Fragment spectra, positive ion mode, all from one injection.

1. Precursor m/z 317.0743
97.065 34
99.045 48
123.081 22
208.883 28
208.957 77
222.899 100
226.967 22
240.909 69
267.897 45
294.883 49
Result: Low-mass fragments fit 123.081 C8H11O+, 99.045 C5H7O2+, 97.065 C6H9O+. tR 3.6 min.

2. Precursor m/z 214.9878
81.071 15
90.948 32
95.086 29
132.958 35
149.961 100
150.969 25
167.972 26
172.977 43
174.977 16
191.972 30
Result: Mass differences fit C2H2O to 172.977. tR 3.7 min.

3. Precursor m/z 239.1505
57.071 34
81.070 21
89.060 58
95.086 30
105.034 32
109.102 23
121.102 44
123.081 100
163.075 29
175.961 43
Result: Low-mass fragments fit 121.102 C9H13+, 109.102 C8H13+, 95.086 C7H11+, 89.060 C4H9O2+, 81.070 C6H9+. Possible markers: 89.060 (polyethylene glycol unit). tR 3.7 min.

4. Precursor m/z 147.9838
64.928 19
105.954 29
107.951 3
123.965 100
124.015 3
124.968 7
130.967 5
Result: Likely inorganic or metal-containing ion. (p = 0.80). tR 3.7 min.

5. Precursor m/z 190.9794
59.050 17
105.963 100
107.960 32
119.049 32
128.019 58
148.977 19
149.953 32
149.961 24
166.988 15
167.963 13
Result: Likely inorganic or metal-containing ion. (p = 0.80). tR 3.7 min.

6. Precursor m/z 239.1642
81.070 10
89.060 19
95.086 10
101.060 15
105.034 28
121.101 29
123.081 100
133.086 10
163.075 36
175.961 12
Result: Ion formula probably C14H23O3+. (p = 0.59). tR 3.7 min.
Ranked candidates for C14H22O3 [M+H]+: 2-[(3S,4R)-4-methyl-2-oxo-3-(3-oxobutyl)cyclohexyl]propanal, CC(=O)CCC1C(=O)C(C(C)C=O)CCC1C: 10%; 2,6-dimethyl-2,6-bis(2-oxopropyl)cyclohexan-1-one, CC(=O)CC1(C)CCCC(C)(CC(C)=O)C1=O: 6%; not listed: 84%
Peak formulas, by exact mass: 81.070 C6H9+; 95.086 C7H11+; 101.060 C5H9O2+; 105.034 C7H5O+; 121.101 C9H13+; 123.081 C8H11O+

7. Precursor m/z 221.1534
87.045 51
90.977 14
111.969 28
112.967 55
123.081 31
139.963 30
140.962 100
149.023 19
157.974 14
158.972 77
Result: Ion formula probably C14H21O2+. Much of the strong signal is not assigned to this ion. tR 3.8 min.

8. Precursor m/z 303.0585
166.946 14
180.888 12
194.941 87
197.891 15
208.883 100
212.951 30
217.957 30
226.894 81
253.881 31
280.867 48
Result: Likely inorganic or metal-containing ion. (p = 0.80). tR 3.8 min.

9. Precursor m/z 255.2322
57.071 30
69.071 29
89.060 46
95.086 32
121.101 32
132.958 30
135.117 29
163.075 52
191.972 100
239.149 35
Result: Composition C16H31O2+; not identified further. (p = 0.99). tR 3.8 min.
Peak formulas, by exact mass: 57.071 C4H9+; 69.071 C5H9+; 95.086 C7H11+; 121.101 C9H13+; 135.117 C10H15+

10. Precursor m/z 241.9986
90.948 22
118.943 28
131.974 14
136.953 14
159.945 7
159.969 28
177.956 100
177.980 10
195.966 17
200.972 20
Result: Likely inorganic or metal-containing ion. (p = 0.80). tR 3.9 min.

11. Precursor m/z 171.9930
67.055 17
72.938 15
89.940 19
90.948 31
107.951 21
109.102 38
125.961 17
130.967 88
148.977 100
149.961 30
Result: Likely inorganic or metal-containing ion. (p = 0.80). tR 3.9 min.

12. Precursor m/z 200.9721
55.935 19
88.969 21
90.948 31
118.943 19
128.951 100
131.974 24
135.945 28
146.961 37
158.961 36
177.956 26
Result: Likely iron adduct ion: FeC5H7NO4+. (p = 0.97). tR 4.0 min.

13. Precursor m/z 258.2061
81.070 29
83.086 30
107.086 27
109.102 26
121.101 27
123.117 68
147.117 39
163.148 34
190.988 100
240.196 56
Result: Ion formula probably C14H28NO3+. (p = 0.82). tR 4.1 min.
Peak formulas, by exact mass: 81.070 C6H9+; 83.086 C6H11+; 107.086 C8H11+; 109.102 C8H13+; 121.101 C9H13+; 123.117 C9H15+; 147.117 C11H15+; 163.148 C12H19+ (loss of C2H9NO3)

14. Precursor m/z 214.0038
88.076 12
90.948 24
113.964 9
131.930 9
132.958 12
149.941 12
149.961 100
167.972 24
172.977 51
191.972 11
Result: Likely inorganic or metal-containing ion. (p = 0.80). tR 4.1 min.

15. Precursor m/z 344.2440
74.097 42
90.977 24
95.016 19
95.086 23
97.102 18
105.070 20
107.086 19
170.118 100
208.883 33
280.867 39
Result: Ion formula probably C18H34NO5+. A better scan would help confirm this. (p = 0.66). tR 4.6 min.
Peak formulas, by exact mass: 95.086 C7H11+; 97.102 C7H13+; 105.070 C8H9+; 107.086 C8H11+; 170.118 C9H16NO2+

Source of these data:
Mass spectrometer: Q Exactive
Study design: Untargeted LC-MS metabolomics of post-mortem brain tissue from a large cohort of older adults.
Run type: blank
Study: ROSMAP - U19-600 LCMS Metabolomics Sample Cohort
